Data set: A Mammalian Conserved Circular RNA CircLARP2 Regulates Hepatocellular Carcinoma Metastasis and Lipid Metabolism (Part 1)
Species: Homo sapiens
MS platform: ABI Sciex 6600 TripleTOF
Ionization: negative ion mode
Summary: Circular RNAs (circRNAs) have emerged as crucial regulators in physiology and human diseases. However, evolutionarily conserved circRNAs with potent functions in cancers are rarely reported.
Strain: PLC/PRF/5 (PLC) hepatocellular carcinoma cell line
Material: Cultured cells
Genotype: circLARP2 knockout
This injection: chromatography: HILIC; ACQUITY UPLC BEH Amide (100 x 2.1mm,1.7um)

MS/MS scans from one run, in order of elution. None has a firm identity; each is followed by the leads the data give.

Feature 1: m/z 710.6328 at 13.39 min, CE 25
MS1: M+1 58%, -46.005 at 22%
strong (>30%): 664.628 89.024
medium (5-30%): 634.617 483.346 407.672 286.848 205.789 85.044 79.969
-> Composition C43H84NO6-; not identified further. This scan alone may not settle the call.

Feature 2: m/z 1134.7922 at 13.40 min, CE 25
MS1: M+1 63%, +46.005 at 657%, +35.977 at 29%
strong (>30%): 1134.795 [precursor] 810.686 [C48H92NO8-] 221.067 [C8H13O7-] 179.056 [C6H11O6-] 161.045 [C6H9O5-] 143.035 [C6H7O4-] 119.034 113.024 101.024 89.024
medium (5-30%): 972.741 [C54H102NO13- loss of C6H10O5] 648.633 [C42H82NO3-] 263.079 [C10H15O8-] 245.068 [C10H13O7-] 149.045 [C5H9O5-] 131.034 125.024 97.029 87.008 85.029 83.013
weak (<5%): 95.013
-> [M-H]- of C60H113NO18; a weak lead is CCCCCCCCCCCCCC=CC(O)C(COC1OC(COC2OC(CO)C(OC3OC(CO)C(O)C(O)C3O)C(O)C2O)C(O)C(O)C1O)NC(=O)CCCCCCCCCCCCCCCCCCCCCCC or something close to it. Class: Sphingolipids.
Candidates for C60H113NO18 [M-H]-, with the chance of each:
CCCCCCCCCCCCCC=CC(O)C(COC1OC(CO)C(OC2OC(CO)C(OC3OC(CO)C(O)C(O)C3O)C(O)C2O)C(O)C1O)NC(=O)CCCCCCCCCCCCCCCCCCCCCCC, p=0.05
CCCCCCCCCCCCCC=CC(O)C(COC1OC(CO)C(O)C(OC2OC(CO)C(O)C(O)C2O)C1OC1OC(CO)C(O)C(O)C1O)NC(=O)CCCCCCCCCCCCCCCCCCCCCCC, p=0.04
CCCCCCCCCCCCCC=CC(O)C(COC1OC(COC2OC(CO)C(OC3OC(CO)C(O)C(O)C3O)C(O)C2O)C(O)C(O)C1O)NC(=O)CCCCCCCCCCCCCCCCCCCCCCC, p=0.03
something else, p=0.88

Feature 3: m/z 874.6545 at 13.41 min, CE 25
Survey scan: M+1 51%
strong (>30%): 814.663 281.250 [C18H33O2-]
medium (5-30%): 450.842 353.347 351.328 [C23H43O2-] 337.312 [C22H41O2-] 327.878 301.220 282.253 267.233 [C17H31O2-] 253.218 [C16H29O2-] 235.043 168.043 [C4H11NO4P-] 138.027 99.916
-> Composition C48H93NO10P-; not identified further. Class: Glycerophospholipids.
